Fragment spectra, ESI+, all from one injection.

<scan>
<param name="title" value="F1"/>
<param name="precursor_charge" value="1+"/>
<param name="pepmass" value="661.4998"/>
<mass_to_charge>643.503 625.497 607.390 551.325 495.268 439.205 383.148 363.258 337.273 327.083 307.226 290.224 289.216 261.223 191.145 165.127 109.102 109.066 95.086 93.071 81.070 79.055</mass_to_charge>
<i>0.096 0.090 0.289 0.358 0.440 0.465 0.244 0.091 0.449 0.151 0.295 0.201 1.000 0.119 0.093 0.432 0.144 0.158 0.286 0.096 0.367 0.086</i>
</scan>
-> Low-mass fragments fit 109.066 C7H9O+, 95.086 C7H11+, 81.070 C6H9+. RT 6.2 min.

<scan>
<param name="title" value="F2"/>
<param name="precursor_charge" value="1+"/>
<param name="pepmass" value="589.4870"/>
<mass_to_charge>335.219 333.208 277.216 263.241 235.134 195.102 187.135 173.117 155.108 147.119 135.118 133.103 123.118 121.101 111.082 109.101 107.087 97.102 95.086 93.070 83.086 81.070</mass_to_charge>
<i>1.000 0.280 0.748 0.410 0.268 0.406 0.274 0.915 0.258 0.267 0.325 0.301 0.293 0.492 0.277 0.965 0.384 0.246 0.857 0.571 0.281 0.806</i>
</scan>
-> Low-mass fragments fit 109.101 C8H13+, 95.086 C7H11+, 81.070 C6H9+. RT 6.4 min.

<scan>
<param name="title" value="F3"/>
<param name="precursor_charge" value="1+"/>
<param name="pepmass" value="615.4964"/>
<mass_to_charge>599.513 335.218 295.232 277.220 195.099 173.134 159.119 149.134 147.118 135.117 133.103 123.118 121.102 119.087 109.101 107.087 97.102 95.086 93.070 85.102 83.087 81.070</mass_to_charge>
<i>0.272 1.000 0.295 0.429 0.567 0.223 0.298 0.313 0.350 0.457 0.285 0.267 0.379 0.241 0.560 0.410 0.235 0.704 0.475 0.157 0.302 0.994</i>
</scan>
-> Best ion formula, uncertain: C39H67O5+. This scan alone may not settle the call. RT 6.4 min.

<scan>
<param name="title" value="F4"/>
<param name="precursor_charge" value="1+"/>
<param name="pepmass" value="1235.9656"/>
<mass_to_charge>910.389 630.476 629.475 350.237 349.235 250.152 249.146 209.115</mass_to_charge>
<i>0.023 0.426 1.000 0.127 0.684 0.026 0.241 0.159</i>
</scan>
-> Ion formula C74H132NaO12+; adduct and structure open. Another ion of the same compound would help confirm this. Some main peaks are unassigned, so the spectrum may be mixed. RT 6.4 min.

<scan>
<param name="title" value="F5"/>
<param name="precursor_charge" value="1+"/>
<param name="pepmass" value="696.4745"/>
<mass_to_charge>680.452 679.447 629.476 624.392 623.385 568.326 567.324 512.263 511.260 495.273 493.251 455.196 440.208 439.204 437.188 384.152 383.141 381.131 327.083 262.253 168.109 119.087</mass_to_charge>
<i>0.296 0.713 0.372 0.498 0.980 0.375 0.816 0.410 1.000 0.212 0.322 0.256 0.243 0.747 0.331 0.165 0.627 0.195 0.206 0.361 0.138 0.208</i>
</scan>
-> Mass differences fit NH3 to 679.447. RT 6.5 min.

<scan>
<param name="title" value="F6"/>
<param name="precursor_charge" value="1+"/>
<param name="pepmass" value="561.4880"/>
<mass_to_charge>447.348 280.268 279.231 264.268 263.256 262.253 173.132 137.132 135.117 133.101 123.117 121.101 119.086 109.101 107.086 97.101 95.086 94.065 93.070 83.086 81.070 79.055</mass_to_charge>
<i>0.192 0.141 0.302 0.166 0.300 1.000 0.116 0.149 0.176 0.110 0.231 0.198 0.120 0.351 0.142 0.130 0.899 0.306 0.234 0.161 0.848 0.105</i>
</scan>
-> Fragment formulas: 95.086 C7H11+, 81.070 C6H9+. Ion formula C36H65O4+; adduct and structure open. Likely class: Fatty Acyls. Confidence 0.99. RT 6.6 min.

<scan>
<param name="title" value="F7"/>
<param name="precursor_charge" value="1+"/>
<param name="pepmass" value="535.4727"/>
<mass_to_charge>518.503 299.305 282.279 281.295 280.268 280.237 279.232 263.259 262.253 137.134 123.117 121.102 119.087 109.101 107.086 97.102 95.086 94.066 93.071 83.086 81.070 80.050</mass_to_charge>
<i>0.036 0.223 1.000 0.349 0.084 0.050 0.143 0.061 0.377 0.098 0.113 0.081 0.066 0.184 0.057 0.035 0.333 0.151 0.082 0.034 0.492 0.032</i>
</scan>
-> Best ion formula, uncertain: C34H63O4+. This scan alone may not settle the call. Some main peaks are unassigned, so the spectrum may be mixed. RT 6.6 min.

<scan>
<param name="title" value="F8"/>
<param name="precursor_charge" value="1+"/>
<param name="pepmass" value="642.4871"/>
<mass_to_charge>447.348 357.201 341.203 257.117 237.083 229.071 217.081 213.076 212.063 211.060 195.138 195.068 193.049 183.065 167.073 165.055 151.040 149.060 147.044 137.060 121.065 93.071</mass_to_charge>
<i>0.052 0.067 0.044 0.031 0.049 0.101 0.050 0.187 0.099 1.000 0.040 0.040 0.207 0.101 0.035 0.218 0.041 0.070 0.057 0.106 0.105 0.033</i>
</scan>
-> Fragments: 211.060 C10H11O5+, 193.049 C10H9O4+, 165.055 C9H9O3+. Tentatively 4,6-bis(tridecoxycarbonyl)cyclohexane-1,3-dicarboxylic acid, CCCCCCCCCCCCCOC(=O)C1CC(C(=O)OCCCCCCCCCCCCC)C(C(=O)O)CC1C(=O)O or a related isomer (C36H64O8, [M+NH4]+). Likely class: Carboxylic acids and derivatives. Confidence 0.50. RT 6.7 min.

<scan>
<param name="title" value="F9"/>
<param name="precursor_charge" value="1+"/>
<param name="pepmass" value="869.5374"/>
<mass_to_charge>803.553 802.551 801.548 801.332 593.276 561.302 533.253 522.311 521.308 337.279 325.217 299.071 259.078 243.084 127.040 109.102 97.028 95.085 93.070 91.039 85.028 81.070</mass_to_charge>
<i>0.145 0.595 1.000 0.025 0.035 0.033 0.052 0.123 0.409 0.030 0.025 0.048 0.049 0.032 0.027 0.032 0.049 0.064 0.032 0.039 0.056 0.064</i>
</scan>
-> Low-mass fragments fit 95.085 C7H11+, 85.028 C4H5O2+, 81.070 C6H9+. RT 6.7 min.

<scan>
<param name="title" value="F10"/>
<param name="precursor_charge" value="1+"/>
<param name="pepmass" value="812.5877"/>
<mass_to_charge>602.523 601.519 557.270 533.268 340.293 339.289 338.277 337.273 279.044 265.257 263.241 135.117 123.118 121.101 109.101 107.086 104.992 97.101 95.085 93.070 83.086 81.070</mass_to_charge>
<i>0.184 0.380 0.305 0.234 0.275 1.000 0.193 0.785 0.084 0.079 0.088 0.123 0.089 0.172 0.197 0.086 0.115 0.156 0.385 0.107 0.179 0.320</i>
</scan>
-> Low-mass fragments fit 109.101 C8H13+, 95.085 C7H11+, 81.070 C6H9+. RT 7.0 min.

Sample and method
Species: Zea mays with Bacillus subtilis
MS platform: Q-Exactive
Preparation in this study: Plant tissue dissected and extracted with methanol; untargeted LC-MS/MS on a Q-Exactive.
Material: corn plant tissue
Extract: methanol
Treatment: Bacillus subtilis inoculation
Dataset: Corn-Bacillus Interaction V
Accession: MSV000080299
